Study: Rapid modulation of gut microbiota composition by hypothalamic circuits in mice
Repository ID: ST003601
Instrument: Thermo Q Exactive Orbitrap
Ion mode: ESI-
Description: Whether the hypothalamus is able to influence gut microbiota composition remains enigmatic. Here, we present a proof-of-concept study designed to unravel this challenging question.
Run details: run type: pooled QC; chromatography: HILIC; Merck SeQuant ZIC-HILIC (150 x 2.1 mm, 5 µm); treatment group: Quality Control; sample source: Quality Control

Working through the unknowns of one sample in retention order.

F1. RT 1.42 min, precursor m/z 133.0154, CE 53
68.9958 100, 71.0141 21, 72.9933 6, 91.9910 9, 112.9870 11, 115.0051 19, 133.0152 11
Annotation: Low-mass fragments fit 72.9933 C2HO3-, 71.0141 C3H3O2-. The spectrum may be mixed.

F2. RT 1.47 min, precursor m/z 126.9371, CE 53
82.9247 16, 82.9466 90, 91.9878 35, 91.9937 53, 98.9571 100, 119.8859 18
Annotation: Likely inorganic or metal-containing ion. (p = 0.80)

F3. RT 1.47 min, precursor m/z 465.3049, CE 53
79.9577 18, 96.9611 100 = HO4S-, 465.3050 16 = precursor
Annotation: Likely cholesterol sulfate, CC(C)CCCC(C)C1CCC2C3CC=C4CC(OS(=O)(=O)O)CCC4(C)C3CCC12C or a close isomer (C27H46O4S, [M-H]-). Class: Steroids and steroid derivatives. A better scan would help confirm this. (p = 0.79).
Structure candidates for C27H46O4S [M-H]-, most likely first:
- cholesterol sulfate, CC(C)CCCC(C)C1CCC2C3CC=C4CC(OS(=O)(=O)O)CCC4(C)C3CCC12C, p=0.42
- something else, p=0.58

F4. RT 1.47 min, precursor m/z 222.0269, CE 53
57.0345 4 = C3H5O-, 84.0462 9 = C4H6NO-, 91.9886 4, 91.9936 4, 92.9846 100 = C2H5S2-, 137.8890 4, 214.0555 4, 222.0271 10 = precursor
Annotation: C7H12NO3S2-; most likely C7H13NO3S2 as [M-H]-. No structure assigned. (p = 0.83).
Structure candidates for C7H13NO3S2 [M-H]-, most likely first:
- 2-acetamido-3-(methylsulfanylmethylsulfanyl)propanoic acid, CSCSCC(NC(C)=O)C(=O)O, p=0.48
- CCSSCC(NC(C)=O)C(=O)O (in silico), p=0.03
- something else, p=0.49

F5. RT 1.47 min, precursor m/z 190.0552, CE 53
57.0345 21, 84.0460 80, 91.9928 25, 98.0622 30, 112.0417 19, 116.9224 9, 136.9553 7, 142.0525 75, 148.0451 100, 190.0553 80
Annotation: Precursor loses C2H2O to 148.0451, CH4S to 142.0525. Low-mass fragments fit 84.0460 C4H6NO-, 57.0345 C3H5O-.

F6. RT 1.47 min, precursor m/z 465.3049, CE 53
79.9577 18, 96.9610 100 = HO4S-, 97.9603 2
Annotation: Likely cholesterol sulfate, CC(C)CCCC(C)C1CCC2C3CC=C4CC(OS(=O)(=O)O)CCC4(C)C3CCC12C or a close isomer (C27H46O4S, [M-H]-). A better scan would help confirm this. (p = 0.79).
Structure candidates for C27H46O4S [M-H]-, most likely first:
- cholesterol sulfate, CC(C)CCCC(C)C1CCC2C3CC=C4CC(OS(=O)(=O)O)CCC4(C)C3CCC12C, p=0.46
- something else, p=0.54

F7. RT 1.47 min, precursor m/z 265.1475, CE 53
79.9577 29, 80.9659 3, 91.9886 3, 95.9537 8, 96.9612 100 = HO4S-, 265.1481 12 = precursor
Annotation: Best ion formula, uncertain: C12H25O4S-. A better scan would help confirm this. (p = 0.69).
Structure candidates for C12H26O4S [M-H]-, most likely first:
- Dodecyl sulfate, CCCCCCCCCCCCOS(=O)(=O)O, p=0.19
- something else, p=0.81

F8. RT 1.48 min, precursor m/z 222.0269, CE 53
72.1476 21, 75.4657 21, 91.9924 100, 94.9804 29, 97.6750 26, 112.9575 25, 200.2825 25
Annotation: Composition C7H12NO3S2-; not identified further. A better scan would help confirm this.

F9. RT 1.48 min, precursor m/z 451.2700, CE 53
79.9578 2, 91.9896 7, 321.0906 2, 371.2582 2, 389.2733 3, 405.2642 3, 407.2810 100 = C24H39O5- (loss of CO2), 425.2936 2, 425.9758 2
Annotation: Best ion formula, uncertain: C25H39O7-. Class: Steroids and steroid derivatives. Another ion of the same compound would help confirm this. (p = 0.83)

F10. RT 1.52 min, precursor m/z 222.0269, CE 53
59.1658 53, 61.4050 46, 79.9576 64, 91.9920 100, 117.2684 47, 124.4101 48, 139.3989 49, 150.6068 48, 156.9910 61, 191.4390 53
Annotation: Best ion formula, uncertain: C7H12NO3S2-. A better scan would help confirm this. Some main peaks are unassigned, so the spectrum may be mixed.

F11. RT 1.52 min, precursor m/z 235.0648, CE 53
54.9426 30, 76.9705 72 = CHO2S-, 79.9578 100, 80.9655 95 = HO3S-, 144.9970 49 = C5H5O3S- (loss of C4H10O2), 204.0696 36
Annotation: C9H15O5S-; most likely C9H16O5S as [M-H]-. No structure assigned. A better scan would help confirm this. (p = 0.82)

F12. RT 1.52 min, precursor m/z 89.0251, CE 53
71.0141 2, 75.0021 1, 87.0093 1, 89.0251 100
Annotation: C3H5O3-; most likely C3H6O3 as [M-H]-. No structure assigned.

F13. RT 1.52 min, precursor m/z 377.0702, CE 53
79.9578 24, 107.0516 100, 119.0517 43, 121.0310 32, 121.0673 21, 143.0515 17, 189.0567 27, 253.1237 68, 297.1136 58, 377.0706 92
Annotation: C18H17O7S-; most likely C18H18O7S as [M-H]-. No structure assigned.

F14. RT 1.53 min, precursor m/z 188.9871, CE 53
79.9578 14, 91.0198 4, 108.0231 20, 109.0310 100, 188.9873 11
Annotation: C6H5O5S-; most likely C6H6O5S as [M-H]-. No structure assigned.

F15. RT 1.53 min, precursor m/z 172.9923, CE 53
65.0396 3, 79.9577 11, 93.0354 100 = C6H5O- (loss of SO3), 172.9925 11 = precursor
Annotation: C6H5O4S-; most likely C6H6O4S as [M-H]-. No structure assigned. (p = 0.87).
Structure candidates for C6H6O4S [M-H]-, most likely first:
- O-phenolsulfonic acid, O=S(=O)(O)c1ccccc1O, p=0.20
- Phenylsulfate, O=S(=O)(O)Oc1ccccc1, p=0.18
- Phenolsulfonic acid, O=S(=O)(O)c1ccc(O)cc1, p=0.09
- m-Phenolsulfonic acid, O=S(=O)(O)c1cccc(O)c1, p=0.09
- 4-oxocyclohexa-1,5-diene-1-sulfonic acid, O=C1C=CC(S(=O)(=O)O)=CC1, p=0.08
- something else, p=0.36

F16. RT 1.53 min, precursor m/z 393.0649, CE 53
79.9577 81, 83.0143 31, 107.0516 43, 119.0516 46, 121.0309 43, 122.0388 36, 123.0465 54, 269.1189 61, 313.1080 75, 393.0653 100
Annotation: C18H17O8S-; most likely C18H18O8S as [M-H]-. No structure assigned.

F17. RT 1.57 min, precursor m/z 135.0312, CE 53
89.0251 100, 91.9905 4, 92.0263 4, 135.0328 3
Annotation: Best ion formula, uncertain: C5H3N4O-. The call may need more than this one scan.

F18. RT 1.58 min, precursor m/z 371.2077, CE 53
55.0188 14 = C3H3O-, 57.0344 13 = C3H5O-, 59.0137 9 = C2H3O2-, 67.0189 5 = C4H3O-, 68.9982 10 = C3HO2-, 71.0140 23 = C3H3O2-, 72.9934 16 = C2HO3-, 75.0091 68 = C2H3O3-, 85.0301 25 = C4H5O2-, 371.2081 100 = precursor
Annotation: Best ion formula, uncertain: C19H31O7-. (p = 0.70)

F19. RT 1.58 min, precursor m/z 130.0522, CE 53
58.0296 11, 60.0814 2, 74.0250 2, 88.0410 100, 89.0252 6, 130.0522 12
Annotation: Precursor loses C2H2O to 88.0410. Low-mass fragments fit 58.0296 C2H4NO-.

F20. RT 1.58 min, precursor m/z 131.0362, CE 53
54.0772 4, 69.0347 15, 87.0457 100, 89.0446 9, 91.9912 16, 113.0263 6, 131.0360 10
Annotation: Precursor loses CO2 to 87.0457. Low-mass fragments fit 87.0457 C4H7O2-, 69.0347 C4H5O-.

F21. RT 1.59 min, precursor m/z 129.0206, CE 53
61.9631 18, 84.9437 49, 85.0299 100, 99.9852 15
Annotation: Likely inorganic or metal-containing ion. (p = 0.65)

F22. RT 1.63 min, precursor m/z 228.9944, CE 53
68.9959 100 = CF3-, 112.9871 31, 182.9896 8 = C3HF6O2- (loss of CH2O2)
Annotation: Best ion formula, uncertain: C4H3F6O4-. (p = 0.84)

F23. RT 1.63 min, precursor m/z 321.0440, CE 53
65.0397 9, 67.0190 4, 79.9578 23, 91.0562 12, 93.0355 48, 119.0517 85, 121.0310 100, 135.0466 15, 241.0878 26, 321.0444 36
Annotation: Composition C15H13O6S-; not identified further.

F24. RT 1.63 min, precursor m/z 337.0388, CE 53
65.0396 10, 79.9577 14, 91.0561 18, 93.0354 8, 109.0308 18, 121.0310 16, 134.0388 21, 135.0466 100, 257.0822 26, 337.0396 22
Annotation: C15H13O7S-; most likely C15H14O7S as [M-H]-. No structure assigned.

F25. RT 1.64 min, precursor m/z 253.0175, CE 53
79.9580 5, 80.9657 100 = HO3S-, 195.0443 2, 253.0182 2 = precursor
Annotation: [M-H]- of C11H10O5S; best candidate, uncertain: menadione sulfonic acid, CC1(S(=O)(=O)O)CC(=O)c2ccccc2C1=O. (p = 0.51).
Structure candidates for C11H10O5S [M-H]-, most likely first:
- menadione sulfonic acid, CC1(S(=O)(=O)O)CC(=O)c2ccccc2C1=O, p=0.51
- 1-hydroxy-3-methyl-4-oxonaphthalene-1-sulfonic acid, CC1=CC(O)(S(=O)(=O)O)c2ccccc2C1=O, p=0.04
- something else, p=0.45

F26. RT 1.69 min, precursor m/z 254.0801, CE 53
71.0140 18 = C3H3O2-, 71.0504 100 = C4H7O- (piece *C(C)(C)CO), 80.9658 37, 88.0411 93 = C3H6NO2-, 91.9888 22, 91.9943 20, 99.0461 14 = C5H7O2-, 140.9545 10, 146.0834 48 = C6H12NO3- (piece *NC(=O)C(O)C(C)(C)CO), 218.1037 77 = C9H16NO5- (loss of HCl)
Annotation: [M+Cl]- of C9H17NO5, probably pantothenic acid, CC(C)(CO)C(O)C(=O)NCCC(=O)O. (p = 0.86).
Structure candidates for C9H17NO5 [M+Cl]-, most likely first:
- pantothenic acid, CC(C)(CO)C(O)C(=O)NCCC(=O)O, p=0.86
- something else, p=0.14

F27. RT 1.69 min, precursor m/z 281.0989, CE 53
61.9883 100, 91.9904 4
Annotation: Composition C9H17N2O8-; not identified further. A better scan would help confirm this. (p = 0.91)

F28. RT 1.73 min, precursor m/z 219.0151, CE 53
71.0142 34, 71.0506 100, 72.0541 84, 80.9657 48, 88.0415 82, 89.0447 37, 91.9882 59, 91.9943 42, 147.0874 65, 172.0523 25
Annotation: Best ion formula, uncertain: C7H7O8-. Another ion of the same compound would help confirm this. Some main peaks are unassigned, so the spectrum may be mixed. The spectrum may be mixed.

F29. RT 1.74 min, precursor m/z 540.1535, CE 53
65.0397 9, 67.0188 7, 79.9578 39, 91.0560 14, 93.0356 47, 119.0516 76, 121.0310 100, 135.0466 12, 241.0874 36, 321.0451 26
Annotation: Low-mass fragments fit 67.0188 C4H3O-, 65.0397 C5H5-.

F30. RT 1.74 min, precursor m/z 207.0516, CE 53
65.9809 3, 74.0192 3, 89.0252 100 = C3H5O3-, 120.0536 4
Annotation: Best ion formula, uncertain: C7H11O7-. A better scan would help confirm this. (p = 0.84)

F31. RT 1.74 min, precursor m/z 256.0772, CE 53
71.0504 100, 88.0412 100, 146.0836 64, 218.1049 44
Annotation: [M+Cl]- of C9H17NO5, probably pantothenic acid, CC(C)(CO)C(O)C(=O)NCCC(=O)O. What was isolated is the M+2 isotope of that ion. (p = 0.78)

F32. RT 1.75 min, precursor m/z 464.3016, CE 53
74.0250 100 = C2H4NO2-, 91.9928 8, 115.0603 5, 137.1497 4, 180.9609 5, 332.8134 6, 363.8835 5, 399.0796 5, 420.9658 6, 464.3007 33 = precursor
Annotation: C26H42NO6-; most likely C26H43NO6 as [M-H]-. No structure assigned. Class: Steroids and steroid derivatives. (p = 0.71).
Structure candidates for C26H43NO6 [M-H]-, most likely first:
- CC(CCC(=O)NCC(=O)O)C1CCC2C3CC(O)C4CC(O)CCC4(C)C3CC(O)C12C, p=0.17
- glycohyocholic acid, CC(CCC(=O)NCC(=O)O)C1CCC2C3C(O)C(O)C4CC(O)CCC4(C)C3CCC12C, p=0.07
- CC(CCC(=O)NCC(=O)O)C1CCC2C3(O)CCC4CC(O)CCC4(C)C3CC(O)C12C, p=0.05
- glycocholic acid, CC(CCC(=O)NCC(=O)O)C1CCC2C3C(O)CC4CC(O)CCC4(C)C3CC(O)C12C, p=0.04
- something else, p=0.67

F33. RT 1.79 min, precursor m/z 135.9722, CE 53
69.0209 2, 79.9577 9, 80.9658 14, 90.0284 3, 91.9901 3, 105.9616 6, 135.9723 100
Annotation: Likely inorganic or metal-containing ion. A better scan would help confirm this. (p = 0.78)

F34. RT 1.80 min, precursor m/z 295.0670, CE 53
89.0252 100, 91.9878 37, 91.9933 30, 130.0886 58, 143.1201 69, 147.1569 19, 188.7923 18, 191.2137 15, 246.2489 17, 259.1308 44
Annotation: Best ion formula, uncertain: C10H15O10-. Some main peaks are unassigned, so the spectrum may be mixed.
